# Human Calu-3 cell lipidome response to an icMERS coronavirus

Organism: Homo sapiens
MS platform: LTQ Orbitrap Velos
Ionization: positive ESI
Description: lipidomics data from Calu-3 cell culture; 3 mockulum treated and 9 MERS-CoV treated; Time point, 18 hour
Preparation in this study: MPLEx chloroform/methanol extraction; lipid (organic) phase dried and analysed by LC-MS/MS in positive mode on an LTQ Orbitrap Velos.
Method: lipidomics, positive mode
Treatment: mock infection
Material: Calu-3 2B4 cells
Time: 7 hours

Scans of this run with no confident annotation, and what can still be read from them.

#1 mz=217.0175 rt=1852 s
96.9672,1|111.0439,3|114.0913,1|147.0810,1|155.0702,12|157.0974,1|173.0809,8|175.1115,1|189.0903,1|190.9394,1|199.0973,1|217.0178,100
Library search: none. Formula: undetermined. Small ions: 111.0439 C6H7O2+.

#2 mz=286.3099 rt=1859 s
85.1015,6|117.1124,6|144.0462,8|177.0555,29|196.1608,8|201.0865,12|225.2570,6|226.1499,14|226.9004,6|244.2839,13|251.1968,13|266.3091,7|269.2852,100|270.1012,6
Best ion formula, uncertain: C18H40NO+.

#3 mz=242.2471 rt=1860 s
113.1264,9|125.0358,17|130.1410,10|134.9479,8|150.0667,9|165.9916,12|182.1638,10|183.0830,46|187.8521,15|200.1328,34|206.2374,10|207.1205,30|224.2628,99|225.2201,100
Best ion formula, uncertain: C15H32NO+. Much of the strong signal is not assigned to this ion.

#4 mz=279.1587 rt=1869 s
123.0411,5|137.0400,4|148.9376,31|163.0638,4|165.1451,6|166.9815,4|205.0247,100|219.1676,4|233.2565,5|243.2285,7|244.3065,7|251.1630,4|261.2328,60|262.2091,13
Composition C16H23O4+; not identified further. This scan alone may not settle the call. Much of the strong signal is not assigned to this ion.

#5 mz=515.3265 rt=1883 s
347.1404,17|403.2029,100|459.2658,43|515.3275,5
Ion C31H48O4P+, likely [M+H]+ of C31H47O4P; structure open.

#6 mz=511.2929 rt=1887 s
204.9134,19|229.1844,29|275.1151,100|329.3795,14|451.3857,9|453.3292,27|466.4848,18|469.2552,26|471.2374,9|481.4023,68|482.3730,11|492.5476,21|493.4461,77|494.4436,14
Best ion formula, uncertain: C29H45NaO4P+. Another ion of the same compound would help confirm this. Much of the strong signal is not assigned to this ion.

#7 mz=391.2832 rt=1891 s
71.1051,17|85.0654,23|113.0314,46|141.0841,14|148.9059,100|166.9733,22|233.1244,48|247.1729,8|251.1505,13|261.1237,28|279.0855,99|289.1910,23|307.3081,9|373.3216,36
Best ion formula, uncertain: C24H39O4+. Much of the strong signal is not assigned to this ion.

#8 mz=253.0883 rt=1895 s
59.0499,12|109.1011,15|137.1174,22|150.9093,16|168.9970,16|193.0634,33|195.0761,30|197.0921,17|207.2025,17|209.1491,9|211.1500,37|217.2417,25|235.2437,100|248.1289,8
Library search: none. Formula: undetermined. Small ions: 109.1011 C8H13+.

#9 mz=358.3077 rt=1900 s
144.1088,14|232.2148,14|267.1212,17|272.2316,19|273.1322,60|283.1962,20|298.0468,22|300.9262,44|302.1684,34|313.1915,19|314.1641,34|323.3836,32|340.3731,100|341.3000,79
Composition C22H41NNaO+; not identified further. Another ion of the same compound would help confirm this. Much of the strong signal is not assigned to this ion.

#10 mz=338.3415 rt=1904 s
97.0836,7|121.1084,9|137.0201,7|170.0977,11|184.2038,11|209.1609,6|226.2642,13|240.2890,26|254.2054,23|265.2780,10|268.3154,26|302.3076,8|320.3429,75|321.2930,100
Best ion formula, uncertain: C22H44NO+. This scan alone may not settle the call. Much of the strong signal is not assigned to this ion.

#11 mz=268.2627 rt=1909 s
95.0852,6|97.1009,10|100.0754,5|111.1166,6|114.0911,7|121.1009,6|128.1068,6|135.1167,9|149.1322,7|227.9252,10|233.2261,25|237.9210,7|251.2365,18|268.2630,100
Peaks explained: 251.2365 C17H31O+, 233.2261 C17H29+. A weak lead: FA 17:1 amide, C17H33NO, [M+H]+.

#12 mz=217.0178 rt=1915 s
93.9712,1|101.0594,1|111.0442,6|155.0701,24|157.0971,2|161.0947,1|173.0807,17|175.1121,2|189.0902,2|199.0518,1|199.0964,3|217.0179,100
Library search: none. Formula: undetermined. Small ions: 111.0442 C6H7O2+.

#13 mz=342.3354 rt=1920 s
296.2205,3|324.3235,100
Best ion formula, uncertain: C21H44NO2+.

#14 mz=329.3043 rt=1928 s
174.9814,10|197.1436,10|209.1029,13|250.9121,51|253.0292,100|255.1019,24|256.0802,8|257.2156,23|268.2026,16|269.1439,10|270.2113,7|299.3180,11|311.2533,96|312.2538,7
Best ion formula, uncertain: C20H41O3+. This scan alone may not settle the call. Much of the strong signal is not assigned to this ion.

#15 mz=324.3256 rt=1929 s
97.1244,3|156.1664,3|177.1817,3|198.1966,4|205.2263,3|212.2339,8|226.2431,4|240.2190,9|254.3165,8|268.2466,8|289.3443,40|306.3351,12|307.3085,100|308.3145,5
Composition C21H42NO+; not identified further. This scan alone may not settle the call. Much of the strong signal is not assigned to this ion.

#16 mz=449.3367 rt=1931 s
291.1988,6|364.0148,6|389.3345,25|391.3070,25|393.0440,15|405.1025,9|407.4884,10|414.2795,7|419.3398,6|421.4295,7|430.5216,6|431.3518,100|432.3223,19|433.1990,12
Best ion formula, uncertain: C26H45N2O4+. This scan alone may not settle the call. Much of the strong signal is not assigned to this ion.

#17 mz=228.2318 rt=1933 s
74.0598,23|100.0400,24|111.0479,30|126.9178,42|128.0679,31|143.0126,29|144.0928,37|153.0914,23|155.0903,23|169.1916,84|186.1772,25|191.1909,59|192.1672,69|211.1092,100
Best ion formula, uncertain: C14H30NO+. This scan alone may not settle the call. Much of the strong signal is not assigned to this ion.

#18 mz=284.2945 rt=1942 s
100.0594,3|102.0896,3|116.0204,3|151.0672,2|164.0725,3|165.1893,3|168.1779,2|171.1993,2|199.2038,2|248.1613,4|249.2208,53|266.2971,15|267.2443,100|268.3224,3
Best ion formula, uncertain: C18H38NO+. Much of the strong signal is not assigned to this ion.

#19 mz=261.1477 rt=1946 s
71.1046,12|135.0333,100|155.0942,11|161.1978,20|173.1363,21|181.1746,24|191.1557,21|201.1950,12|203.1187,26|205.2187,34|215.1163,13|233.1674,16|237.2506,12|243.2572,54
Best ion formula, uncertain: C16H21O3+. This scan alone may not settle the call. Much of the strong signal is not assigned to this ion.

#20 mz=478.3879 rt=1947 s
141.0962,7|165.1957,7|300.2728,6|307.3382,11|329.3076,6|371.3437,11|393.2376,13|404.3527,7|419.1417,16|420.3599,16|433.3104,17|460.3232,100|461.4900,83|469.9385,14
Best ion formula, uncertain: C29H52NO4+. This scan alone may not settle the call. Much of the strong signal is not assigned to this ion.

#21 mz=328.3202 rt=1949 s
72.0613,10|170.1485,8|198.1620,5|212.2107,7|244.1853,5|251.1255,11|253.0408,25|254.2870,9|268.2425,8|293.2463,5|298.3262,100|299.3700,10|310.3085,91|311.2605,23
Best ion formula, uncertain: C20H42NO2+. Much of the strong signal is not assigned to this ion.

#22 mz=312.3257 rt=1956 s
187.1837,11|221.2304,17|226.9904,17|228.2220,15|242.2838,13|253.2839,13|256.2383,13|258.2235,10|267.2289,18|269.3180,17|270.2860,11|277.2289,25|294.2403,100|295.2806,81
Best ion formula, uncertain: C20H42NO+. This scan alone may not settle the call.

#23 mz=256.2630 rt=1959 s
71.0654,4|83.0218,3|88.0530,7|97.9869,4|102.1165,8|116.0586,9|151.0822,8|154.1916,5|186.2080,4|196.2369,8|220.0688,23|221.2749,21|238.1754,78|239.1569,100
Best ion formula, uncertain: C16H34NO+. Much of the strong signal is not assigned to this ion.

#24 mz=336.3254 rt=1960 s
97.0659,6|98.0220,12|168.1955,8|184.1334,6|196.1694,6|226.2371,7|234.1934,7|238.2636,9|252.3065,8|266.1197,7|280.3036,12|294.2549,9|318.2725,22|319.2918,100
Best ion formula, uncertain: C22H42NO+. This scan alone may not settle the call.

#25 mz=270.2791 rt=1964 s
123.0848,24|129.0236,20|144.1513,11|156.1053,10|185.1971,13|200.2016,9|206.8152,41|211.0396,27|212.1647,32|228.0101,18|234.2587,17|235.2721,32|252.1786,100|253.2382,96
Best ion formula, uncertain: C17H36NO+. This scan alone may not settle the call. Much of the strong signal is not assigned to this ion.

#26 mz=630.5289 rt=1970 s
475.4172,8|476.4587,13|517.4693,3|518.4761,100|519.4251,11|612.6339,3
Likely inorganic or metal-containing ion. This scan alone may not settle the call.

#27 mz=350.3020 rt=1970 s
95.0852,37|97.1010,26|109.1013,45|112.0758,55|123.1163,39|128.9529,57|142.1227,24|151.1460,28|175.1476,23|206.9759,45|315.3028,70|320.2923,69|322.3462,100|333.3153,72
Best ion formula, uncertain: C20H41NNaO2+. Another ion of the same compound would help confirm this.

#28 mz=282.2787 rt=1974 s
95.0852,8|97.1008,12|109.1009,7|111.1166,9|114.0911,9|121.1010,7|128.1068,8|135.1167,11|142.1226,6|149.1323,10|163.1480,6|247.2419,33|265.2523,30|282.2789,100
A weak lead: FA 18:1 amide, C18H35NO, [M+H]+.

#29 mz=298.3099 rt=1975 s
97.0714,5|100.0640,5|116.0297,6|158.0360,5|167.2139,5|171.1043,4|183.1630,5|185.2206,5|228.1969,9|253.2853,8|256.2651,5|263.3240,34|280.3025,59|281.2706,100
Composition C19H40NO+; not identified further.
